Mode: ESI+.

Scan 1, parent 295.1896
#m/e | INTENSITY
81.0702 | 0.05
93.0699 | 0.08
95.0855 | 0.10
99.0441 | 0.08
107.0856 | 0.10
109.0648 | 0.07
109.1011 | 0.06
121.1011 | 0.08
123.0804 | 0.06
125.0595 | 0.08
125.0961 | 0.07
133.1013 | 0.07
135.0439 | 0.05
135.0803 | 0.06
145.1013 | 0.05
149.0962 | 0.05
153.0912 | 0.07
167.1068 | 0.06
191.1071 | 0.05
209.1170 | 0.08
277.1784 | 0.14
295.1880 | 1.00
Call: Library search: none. No confident formula. Losses from the precursor: H2O to 277.1784. Small ions: 153.0912 C9H13O2+, 149.0962 C10H13O+, 145.1013 C11H13+, 133.1013 C10H13+, 125.0961 C8H13O+, 125.0595 C7H9O2+, 123.0804 C8H11O+, 121.1011 C9H13+, 109.1011 C8H13+, 109.0648 C7H9O+, 107.0856 C8H11+, 99.0441 C5H7O2+, 95.0855 C7H11+, 93.0699 C7H9+, 81.0702 C6H9+. Retention 207 s.

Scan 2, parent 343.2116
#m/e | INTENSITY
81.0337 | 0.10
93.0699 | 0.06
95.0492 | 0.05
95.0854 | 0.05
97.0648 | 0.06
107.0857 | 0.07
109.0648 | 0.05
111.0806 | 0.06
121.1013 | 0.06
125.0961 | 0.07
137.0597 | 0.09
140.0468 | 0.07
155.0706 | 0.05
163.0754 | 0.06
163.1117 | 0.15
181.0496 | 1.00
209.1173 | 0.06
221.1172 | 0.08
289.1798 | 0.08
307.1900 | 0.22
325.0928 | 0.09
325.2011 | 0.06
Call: Ion C18H31O6+, likely [M+H]+ of C18H30O6; structure open. Estimated probability 0.81. Retention 208 s.
Peak formulas, by exact mass: 325.2011 C18H29O5+ | 307.1900 C18H27O4+ | 289.1798 C18H25O3+ | 209.1173 C12H17O3+ | 181.0496 C9H9O4+ | 163.1117 C11H15O+ | 163.0754 C10H11O2+ | 155.0706 C8H11O3+ | 137.0597 C8H9O2+ | 125.0961 C8H13O+ | 121.1013 C9H13+ | 111.0806 C7H11O+ | 109.0648 C7H9O+ | 107.0857 C8H11+ | 97.0648 C6H9O+ | 95.0854 C7H11+ | 95.0492 C6H7O+ | 93.0699 C7H9+ | 81.0337 C5H5O+

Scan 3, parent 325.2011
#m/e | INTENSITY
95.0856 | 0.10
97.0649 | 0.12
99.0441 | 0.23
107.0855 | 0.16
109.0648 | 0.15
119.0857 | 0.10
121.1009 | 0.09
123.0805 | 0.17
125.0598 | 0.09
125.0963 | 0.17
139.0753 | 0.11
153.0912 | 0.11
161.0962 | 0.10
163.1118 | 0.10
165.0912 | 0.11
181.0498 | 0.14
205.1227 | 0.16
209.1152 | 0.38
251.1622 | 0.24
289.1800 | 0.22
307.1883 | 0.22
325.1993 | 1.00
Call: The ion is C18H29O5+. A better scan would help confirm this. Estimated probability 0.91. Retention 210 s.
Peak formulas, by exact mass: 325.1993 C18H29O5+ precursor | 289.1800 C18H25O3+ | 205.1227 C13H17O2+ | 181.0498 C9H9O4+ | 165.0912 C10H13O2+ | 163.1118 C11H15O+ | 161.0962 C11H13O+ | 153.0912 C9H13O2+ | 139.0753 C8H11O2+ | 125.0963 C8H13O+ | 125.0598 C7H9O2+ | 123.0805 C8H11O+ | 121.1009 C9H13+ | 119.0857 C9H11+ | 109.0648 C7H9O+ | 107.0855 C8H11+ | 99.0441 C5H7O2+ | 97.0649 C6H9O+ | 95.0856 C7H11+

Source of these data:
Source given for the study: Homo sapiens
Mass spectrometer: Q Exactive
Preparation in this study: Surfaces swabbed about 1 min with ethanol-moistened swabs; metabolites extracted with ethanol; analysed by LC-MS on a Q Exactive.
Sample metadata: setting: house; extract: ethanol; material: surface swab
Data set: Homechem LCMS data
Keywords: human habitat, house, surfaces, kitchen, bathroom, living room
